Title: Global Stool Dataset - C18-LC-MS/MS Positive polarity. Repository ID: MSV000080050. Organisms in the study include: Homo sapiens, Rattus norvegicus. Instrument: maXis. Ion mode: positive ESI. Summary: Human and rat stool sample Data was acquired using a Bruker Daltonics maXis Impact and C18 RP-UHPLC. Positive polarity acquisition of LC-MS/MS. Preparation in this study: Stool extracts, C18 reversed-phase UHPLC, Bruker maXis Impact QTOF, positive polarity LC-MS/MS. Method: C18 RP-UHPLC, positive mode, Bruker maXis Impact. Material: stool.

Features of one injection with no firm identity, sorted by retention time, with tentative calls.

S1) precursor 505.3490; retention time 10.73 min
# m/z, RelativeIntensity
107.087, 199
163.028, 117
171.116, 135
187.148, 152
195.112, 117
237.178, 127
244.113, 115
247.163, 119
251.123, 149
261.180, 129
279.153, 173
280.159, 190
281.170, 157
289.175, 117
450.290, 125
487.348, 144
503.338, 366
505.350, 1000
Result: Small ions: 107.087 C8H11+. Formula candidates: C25H49N2O8+ 0.12.

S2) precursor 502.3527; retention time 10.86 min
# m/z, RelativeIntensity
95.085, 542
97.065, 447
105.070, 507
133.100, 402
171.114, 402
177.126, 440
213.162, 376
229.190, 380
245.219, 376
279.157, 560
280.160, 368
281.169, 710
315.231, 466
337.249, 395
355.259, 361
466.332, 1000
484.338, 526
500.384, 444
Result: Best ion formula, uncertain: C30H48NO5+.
Peaks: 484.338 = C30H46NO4+ (H2O lost) | 466.332 = C30H44NO3+ (2 H2O lost) | 355.259 = C24H35O2+ | 337.249 = C24H33O+ | 315.231 = C21H31O2+ | 279.157 = C16H23O4+ | 213.162 = C16H21+ | 177.126 = C12H17O+ | 133.100 = C10H13+ | 105.070 = C8H9+ | 97.065 = C6H9O+ | 95.085 = C7H11+

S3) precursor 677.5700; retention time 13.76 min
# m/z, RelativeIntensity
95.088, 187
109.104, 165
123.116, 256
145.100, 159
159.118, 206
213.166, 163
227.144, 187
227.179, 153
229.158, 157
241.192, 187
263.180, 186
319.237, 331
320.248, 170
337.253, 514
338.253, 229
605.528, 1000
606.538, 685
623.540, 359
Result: Precursor loses 3 H2O to 623.540.
